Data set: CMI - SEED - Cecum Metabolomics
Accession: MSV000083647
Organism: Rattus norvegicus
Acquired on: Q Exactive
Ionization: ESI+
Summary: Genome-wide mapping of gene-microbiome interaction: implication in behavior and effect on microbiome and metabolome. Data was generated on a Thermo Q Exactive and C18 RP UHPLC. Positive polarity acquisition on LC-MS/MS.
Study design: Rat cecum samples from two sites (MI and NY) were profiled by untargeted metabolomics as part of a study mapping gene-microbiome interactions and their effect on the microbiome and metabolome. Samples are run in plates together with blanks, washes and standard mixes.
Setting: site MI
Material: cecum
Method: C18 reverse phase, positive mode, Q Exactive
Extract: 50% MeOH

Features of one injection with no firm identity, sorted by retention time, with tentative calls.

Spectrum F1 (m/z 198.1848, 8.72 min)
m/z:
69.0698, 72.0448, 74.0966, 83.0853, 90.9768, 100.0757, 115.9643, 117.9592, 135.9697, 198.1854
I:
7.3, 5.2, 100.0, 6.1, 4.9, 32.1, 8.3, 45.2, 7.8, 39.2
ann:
C5H9+, C3H6NO+, C4H12N+, C6H11+, -, C5H10NO+ (C7H14 lost), -, -, -, C12H24NO+ precursor
Ion C12H24NO+, likely [M+H]+ of C12H23NO; structure open. Estimated probability 0.73.

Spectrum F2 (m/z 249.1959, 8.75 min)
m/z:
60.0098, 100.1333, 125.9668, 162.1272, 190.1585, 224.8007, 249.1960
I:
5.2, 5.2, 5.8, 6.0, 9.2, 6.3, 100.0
Tentative composition C15H25N2O+.

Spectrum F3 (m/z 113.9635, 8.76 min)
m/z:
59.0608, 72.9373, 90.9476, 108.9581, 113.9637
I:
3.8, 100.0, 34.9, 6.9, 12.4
Likely iron adduct ion: FeC2H4NO+. Estimated probability 0.97.

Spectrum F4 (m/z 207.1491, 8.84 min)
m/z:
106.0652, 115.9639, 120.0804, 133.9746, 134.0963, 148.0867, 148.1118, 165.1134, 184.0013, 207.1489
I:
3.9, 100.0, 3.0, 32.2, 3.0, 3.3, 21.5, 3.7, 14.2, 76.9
Tentative composition C12H19N2O+. The call may need more than this one scan.

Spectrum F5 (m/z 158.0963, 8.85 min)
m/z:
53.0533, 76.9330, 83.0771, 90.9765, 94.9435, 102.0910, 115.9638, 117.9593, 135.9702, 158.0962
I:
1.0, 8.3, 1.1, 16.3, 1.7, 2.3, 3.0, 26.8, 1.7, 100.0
Reads as inorganic or metal-containing ion. This scan alone may not settle the call. Estimated probability 0.78.

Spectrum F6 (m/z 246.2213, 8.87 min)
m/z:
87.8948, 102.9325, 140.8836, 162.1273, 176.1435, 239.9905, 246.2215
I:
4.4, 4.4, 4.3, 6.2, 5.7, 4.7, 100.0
Ion C17H28N+, likely [M+H]+ of C17H27N; structure open.

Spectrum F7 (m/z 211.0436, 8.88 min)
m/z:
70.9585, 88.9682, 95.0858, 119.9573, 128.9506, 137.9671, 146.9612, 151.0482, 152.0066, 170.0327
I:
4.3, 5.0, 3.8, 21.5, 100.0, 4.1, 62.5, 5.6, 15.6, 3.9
Reads as inorganic or metal-containing ion. Estimated probability 0.80.

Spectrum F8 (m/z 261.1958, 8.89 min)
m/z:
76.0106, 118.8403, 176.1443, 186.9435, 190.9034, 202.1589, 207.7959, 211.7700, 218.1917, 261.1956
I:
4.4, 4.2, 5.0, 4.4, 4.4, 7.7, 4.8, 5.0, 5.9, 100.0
Ion C16H25N2O+, likely [M+H]+ of C16H24N2O; structure open.

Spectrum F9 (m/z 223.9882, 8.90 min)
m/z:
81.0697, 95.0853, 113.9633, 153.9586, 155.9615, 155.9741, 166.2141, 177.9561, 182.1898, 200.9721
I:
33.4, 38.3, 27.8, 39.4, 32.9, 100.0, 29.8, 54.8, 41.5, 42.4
Reads as inorganic or metal-containing ion. This scan alone may not settle the call. Estimated probability 0.78.

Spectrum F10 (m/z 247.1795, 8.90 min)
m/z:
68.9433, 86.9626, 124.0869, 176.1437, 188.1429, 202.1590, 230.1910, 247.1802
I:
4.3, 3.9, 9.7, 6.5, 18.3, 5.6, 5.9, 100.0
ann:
-, -, -, C12H18N+ (C3H5NO lost), C13H18N+ (C2H5NO lost), C14H20N+ (CH3NO lost), -, C15H23N2O+ precursor
Tentative composition C15H23N2O+. This scan alone may not settle the call. Estimated probability 0.75.

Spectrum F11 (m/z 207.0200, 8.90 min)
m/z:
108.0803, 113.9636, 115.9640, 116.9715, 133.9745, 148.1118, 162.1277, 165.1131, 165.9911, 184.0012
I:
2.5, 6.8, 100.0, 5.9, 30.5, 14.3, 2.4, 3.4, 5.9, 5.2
Reads as inorganic or metal-containing ion. This scan alone may not settle the call. Estimated probability 0.78.

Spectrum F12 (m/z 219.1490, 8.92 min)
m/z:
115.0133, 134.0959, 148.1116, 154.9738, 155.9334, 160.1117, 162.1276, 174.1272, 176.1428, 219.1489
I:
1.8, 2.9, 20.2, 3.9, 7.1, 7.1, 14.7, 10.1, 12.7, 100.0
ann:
-, C9H12N+ (C4H7NO lost), C10H14N+ (C3H5NO lost), -, -, C11H14N+ (C2H5NO lost), C11H16N+ (C2H3NO lost), C12H16N+ (CH3NO lost), C12H18N+ (HNCO lost), C13H19N2O+ precursor
Ion C13H19N2O+, likely [M+H]+ of C13H18N2O; structure open. Estimated probability 0.84.

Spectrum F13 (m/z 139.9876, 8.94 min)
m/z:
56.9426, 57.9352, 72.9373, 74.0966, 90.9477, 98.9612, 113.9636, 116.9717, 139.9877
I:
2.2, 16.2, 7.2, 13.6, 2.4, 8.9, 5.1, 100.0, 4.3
Likely nickel adduct ion: NiC4H6N2+. Estimated probability 0.60.

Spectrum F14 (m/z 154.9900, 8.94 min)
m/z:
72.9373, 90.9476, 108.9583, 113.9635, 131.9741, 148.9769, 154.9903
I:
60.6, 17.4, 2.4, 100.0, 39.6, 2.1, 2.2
Reads as inorganic or metal-containing ion. Estimated probability 0.80.

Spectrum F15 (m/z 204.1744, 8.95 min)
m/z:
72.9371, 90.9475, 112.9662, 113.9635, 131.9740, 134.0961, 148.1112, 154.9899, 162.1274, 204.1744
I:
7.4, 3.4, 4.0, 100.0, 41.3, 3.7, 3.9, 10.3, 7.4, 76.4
Tentative composition C14H22N+. The call may need more than this one scan. Some main peaks are unassigned, so the spectrum may be mixed.
